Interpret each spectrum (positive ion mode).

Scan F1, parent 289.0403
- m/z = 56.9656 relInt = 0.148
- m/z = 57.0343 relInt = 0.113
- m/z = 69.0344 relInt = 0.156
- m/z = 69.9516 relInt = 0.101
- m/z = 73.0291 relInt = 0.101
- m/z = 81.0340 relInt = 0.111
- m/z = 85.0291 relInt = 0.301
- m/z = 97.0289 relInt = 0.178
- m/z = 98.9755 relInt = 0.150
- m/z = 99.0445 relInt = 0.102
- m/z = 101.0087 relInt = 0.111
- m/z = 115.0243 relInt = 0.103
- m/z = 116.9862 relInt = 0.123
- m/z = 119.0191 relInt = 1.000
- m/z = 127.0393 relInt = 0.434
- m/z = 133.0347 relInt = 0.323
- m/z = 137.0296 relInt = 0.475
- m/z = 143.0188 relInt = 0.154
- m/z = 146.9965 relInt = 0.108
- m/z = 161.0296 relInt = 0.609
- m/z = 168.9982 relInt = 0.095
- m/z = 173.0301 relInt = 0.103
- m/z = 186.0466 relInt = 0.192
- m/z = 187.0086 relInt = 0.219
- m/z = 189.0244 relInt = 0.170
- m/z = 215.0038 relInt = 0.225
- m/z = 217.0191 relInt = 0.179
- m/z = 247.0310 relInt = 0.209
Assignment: Neutral losses: C2H2O to 247.0310. Low-mass fragments fit 85.0291 C4H5O2+, 81.0340 C5H5O+, 73.0291 C3H5O2+. CE 27.5.

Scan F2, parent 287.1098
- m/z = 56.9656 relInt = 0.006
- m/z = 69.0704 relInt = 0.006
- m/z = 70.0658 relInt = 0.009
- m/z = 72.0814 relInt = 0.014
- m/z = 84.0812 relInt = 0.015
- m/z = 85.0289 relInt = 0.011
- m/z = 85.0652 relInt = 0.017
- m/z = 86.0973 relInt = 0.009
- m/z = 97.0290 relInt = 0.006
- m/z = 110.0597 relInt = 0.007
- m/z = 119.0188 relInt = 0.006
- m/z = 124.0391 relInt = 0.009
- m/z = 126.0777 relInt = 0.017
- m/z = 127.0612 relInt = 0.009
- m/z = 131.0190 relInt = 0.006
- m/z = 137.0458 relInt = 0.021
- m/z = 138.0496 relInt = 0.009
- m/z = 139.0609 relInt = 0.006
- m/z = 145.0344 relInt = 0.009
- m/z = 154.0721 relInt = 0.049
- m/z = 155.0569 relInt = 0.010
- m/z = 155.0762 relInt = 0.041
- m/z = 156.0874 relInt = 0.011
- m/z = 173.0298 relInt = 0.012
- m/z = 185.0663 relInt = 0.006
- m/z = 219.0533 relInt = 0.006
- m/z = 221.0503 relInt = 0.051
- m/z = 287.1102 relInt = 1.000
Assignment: Low-mass fragments fit 137.0458 C5H5N4O+, 97.0290 C5H5O2+, 85.0652 C5H9O+, 85.0289 C4H5O2+, 84.0812 C5H10N+, 72.0814 C4H10N+, 69.0704 C5H9+. CE 27.5.

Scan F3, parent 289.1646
- m/z = 56.9656 relInt = 0.297
- m/z = 67.0551 relInt = 0.331 assignment = C5H7+
- m/z = 69.0707 relInt = 0.264 assignment = C5H9+
- m/z = 79.0549 relInt = 0.405 assignment = C6H7+
- m/z = 81.0705 relInt = 0.659 assignment = C6H9+
- m/z = 84.0451 relInt = 1.000
- m/z = 91.0548 relInt = 0.297 assignment = C7H7+
- m/z = 93.0704 relInt = 0.746 assignment = C7H9+
- m/z = 95.0861 relInt = 0.632 assignment = C7H11+
- m/z = 97.0654 relInt = 0.366 assignment = C6H9O+
- m/z = 99.0446 relInt = 0.268 assignment = C5H7O2+
- m/z = 105.0704 relInt = 0.429 assignment = C8H9+
- m/z = 107.0860 relInt = 0.378 assignment = C8H11+
- m/z = 109.0651 relInt = 0.379 assignment = C7H9O+
- m/z = 111.0807 relInt = 0.276 assignment = C7H11O+
- m/z = 119.0861 relInt = 0.344 assignment = C9H11+
- m/z = 121.0651 relInt = 0.887 assignment = C8H9O+
- m/z = 126.0553 relInt = 0.251
- m/z = 133.1014 relInt = 0.302 assignment = C10H13+
- m/z = 147.1169 relInt = 0.629 assignment = C11H15+
- m/z = 175.1120 relInt = 0.389 assignment = C12H15O+
- m/z = 189.1272 relInt = 0.256 assignment = C13H17O+
- m/z = 193.1223 relInt = 0.350 assignment = C12H17O2+
- m/z = 199.1115 relInt = 0.299 assignment = C14H15O+
- m/z = 211.1326 relInt = 0.388 assignment = C12H19O3+
- m/z = 217.1226 relInt = 1.000 assignment = C14H17O2+
- m/z = 235.1328 relInt = 0.710 assignment = C14H19O3+
- m/z = 253.1430 relInt = 0.467
Assignment: Likely formula C14H24O6 ([M+H]+, ion C14H25O6+). CE 27.5.
Structure candidates for C14H24O6 [M+H]+, most likely first: 3,10-dihydroxy-4,9-dimethyldodec-6-enedioic acid, CC(CC=CCC(C)C(O)CC(=O)O)C(O)CC(=O)O, p=0.30; none of these, p=0.70

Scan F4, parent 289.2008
- m/z = 55.0551 relInt = 0.281 assignment = C4H7+
- m/z = 57.0345 relInt = 0.116 assignment = C3H5O+
- m/z = 67.0550 relInt = 0.446 assignment = C5H7+
- m/z = 69.0707 relInt = 0.309 assignment = C5H9+
- m/z = 71.0499 relInt = 0.194 assignment = C4H7O+
- m/z = 79.0549 relInt = 0.252 assignment = C6H7+
- m/z = 81.0706 relInt = 0.920 assignment = C6H9+
- m/z = 83.0862 relInt = 0.208 assignment = C6H11+
- m/z = 85.0289 relInt = 0.192 assignment = C4H5O2+
- m/z = 85.0653 relInt = 0.134 assignment = C5H9O+
- m/z = 91.0549 relInt = 0.235 assignment = C7H7+
- m/z = 93.0704 relInt = 0.354 assignment = C7H9+
- m/z = 95.0497 relInt = 0.135 assignment = C6H7O+
- m/z = 95.0860 relInt = 1.000 assignment = C7H11+
- m/z = 97.0652 relInt = 0.203 assignment = C6H9O+
- m/z = 105.0704 relInt = 0.338 assignment = C8H9+
- m/z = 107.0859 relInt = 0.235 assignment = C8H11+
- m/z = 109.1015 relInt = 0.205 assignment = C8H13+
- m/z = 119.0857 relInt = 0.422 assignment = C9H11+
- m/z = 121.1013 relInt = 0.189 assignment = C9H13+
- m/z = 133.1013 relInt = 0.293 assignment = C10H13+
- m/z = 135.1172 relInt = 0.212 assignment = C10H15+
- m/z = 137.1325 relInt = 0.131 assignment = C10H17+
- m/z = 161.1325 relInt = 0.624 assignment = C12H17+
- m/z = 179.1430 relInt = 0.365 assignment = C12H19O+
- m/z = 253.1118 relInt = 0.162
- m/z = 271.1216 relInt = 0.242
- m/z = 271.1906 relInt = 0.530 assignment = C15H27O4+
Assignment: Likely formula C15H28O5 ([M+H]+, ion C15H29O5+). CE 27.5.

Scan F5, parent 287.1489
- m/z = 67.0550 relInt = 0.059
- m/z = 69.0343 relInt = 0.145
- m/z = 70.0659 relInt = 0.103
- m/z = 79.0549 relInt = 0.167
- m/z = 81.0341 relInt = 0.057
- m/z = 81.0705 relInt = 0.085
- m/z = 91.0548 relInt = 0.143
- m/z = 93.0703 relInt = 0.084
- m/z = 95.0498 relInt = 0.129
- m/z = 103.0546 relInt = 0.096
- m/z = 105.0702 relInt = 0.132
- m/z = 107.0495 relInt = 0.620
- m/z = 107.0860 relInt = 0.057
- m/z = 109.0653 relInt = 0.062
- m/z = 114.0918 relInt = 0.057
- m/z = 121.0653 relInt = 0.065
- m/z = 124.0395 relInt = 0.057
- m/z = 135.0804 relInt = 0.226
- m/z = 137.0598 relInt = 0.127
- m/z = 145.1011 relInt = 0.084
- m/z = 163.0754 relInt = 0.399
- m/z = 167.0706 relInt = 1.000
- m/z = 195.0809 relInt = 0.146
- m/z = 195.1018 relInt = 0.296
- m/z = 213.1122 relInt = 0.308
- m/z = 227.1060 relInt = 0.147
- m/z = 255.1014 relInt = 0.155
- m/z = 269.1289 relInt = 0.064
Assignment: Low-mass fragments fit 135.0804 C9H11O+, 124.0395 C6H6NO2+, 121.0653 C8H9O+, 114.0918 C6H12NO+, 109.0653 C7H9O+, 107.0860 C8H11+, 107.0495 C7H7O+, 105.0702 C8H9+, 95.0498 C6H7O+, 93.0703 C7H9+, 91.0548 C7H7+, 81.0705 C6H9+, 81.0341 C5H5O+. CE 27.5.

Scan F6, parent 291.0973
- m/z = 115.0543 relInt = 0.056 assignment = C9H7+
- m/z = 118.0654 relInt = 0.138 assignment = C8H8N+
- m/z = 130.0652 relInt = 1.000 assignment = C9H8N+
- m/z = 132.0809 relInt = 0.401 assignment = C9H10N+
- m/z = 142.0653 relInt = 0.144 assignment = C10H8N+
- m/z = 144.0809 relInt = 0.069 assignment = C10H10N+
- m/z = 146.0600 relInt = 0.186 assignment = C9H8NO+
- m/z = 157.0761 relInt = 0.073 assignment = C10H9N2+
- m/z = 158.0839 relInt = 0.046
- m/z = 159.0918 relInt = 0.849 assignment = C10H11N2+
- m/z = 160.0757 relInt = 0.083 assignment = C10H10NO+
- m/z = 170.0601 relInt = 0.355 assignment = C11H8NO+
- m/z = 183.0919 relInt = 0.050 assignment = C12H11N2+
- m/z = 184.0756 relInt = 0.159 assignment = C12H10NO+
- m/z = 185.0709 relInt = 0.427 assignment = C11H9N2O+
- m/z = 187.0869 relInt = 0.042 assignment = C11H11N2O+
- m/z = 188.0706 relInt = 0.404 assignment = C11H10NO2+
- m/z = 200.0711 relInt = 0.093 assignment = C12H10NO2+
- m/z = 201.1026 relInt = 0.115 assignment = C12H13N2O+
- m/z = 227.0815 relInt = 0.487 assignment = C13H11N2O2+
- m/z = 231.0768 relInt = 0.047 assignment = C12H11N2O3+
- m/z = 245.0921 relInt = 0.812 assignment = C13H13N2O3+
- m/z = 273.0873 relInt = 0.087 assignment = C14H13N2O4+
Assignment: Tentatively Malonyltryptophan, O=C(O)CC(=O)NC(Cc1c[nH]c2ccccc12)C(=O)O (C14H14N2O5, [M+H]+). Likely class: Carboxylic acids and derivatives. CE 27.5.
Structure candidates for C14H14N2O5 [M+H]+, most likely first: Malonyltryptophan, O=C(O)CC(=O)NC(Cc1c[nH]c2ccccc12)C(=O)O, p=0.68; none of these, p=0.32

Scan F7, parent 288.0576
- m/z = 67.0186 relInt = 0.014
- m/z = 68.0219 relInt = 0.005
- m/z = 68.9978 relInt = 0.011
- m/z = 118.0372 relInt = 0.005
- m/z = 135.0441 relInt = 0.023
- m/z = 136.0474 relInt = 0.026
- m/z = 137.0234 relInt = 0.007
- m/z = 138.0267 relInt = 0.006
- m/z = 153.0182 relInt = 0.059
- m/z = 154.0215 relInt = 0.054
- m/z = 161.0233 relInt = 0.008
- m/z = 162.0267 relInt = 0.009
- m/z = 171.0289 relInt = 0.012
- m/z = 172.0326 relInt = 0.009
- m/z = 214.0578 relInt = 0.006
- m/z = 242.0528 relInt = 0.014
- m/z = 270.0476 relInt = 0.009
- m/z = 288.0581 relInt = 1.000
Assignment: Neutral losses: H2O to 270.0476, CH2O2 to 242.0528, C2H2O3 to 214.0578. Low-mass fragments fit 137.0234 C7H5O3+. CE 27.5.

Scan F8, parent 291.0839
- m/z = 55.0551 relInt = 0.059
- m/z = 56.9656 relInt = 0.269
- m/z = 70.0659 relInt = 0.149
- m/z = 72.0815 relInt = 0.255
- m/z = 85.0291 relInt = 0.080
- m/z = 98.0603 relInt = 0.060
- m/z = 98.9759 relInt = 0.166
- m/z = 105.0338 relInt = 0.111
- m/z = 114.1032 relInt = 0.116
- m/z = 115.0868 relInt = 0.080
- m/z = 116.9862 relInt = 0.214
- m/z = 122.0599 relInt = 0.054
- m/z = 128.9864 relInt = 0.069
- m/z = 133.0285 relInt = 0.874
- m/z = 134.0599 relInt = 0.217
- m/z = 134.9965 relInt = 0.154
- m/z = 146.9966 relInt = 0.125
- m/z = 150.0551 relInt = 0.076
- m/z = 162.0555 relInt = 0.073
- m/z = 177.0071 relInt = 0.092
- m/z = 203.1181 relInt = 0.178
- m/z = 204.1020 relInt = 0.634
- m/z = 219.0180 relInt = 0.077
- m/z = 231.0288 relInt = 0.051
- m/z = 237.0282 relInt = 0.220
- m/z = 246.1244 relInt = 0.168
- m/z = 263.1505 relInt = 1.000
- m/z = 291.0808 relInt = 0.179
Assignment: Low-mass fragments fit 134.0599 C8H8NO+, 122.0599 C7H8NO+, 115.0868 C5H11N2O+, 98.0603 C5H8NO+, 85.0291 C4H5O2+. CE 27.5.

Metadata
Study organism: Taraxacum mongolicum
MS platform: Q Exactive
Data set: Reference metabolome of Taraxacum mongolicum, several tissues, redundant spectra removed
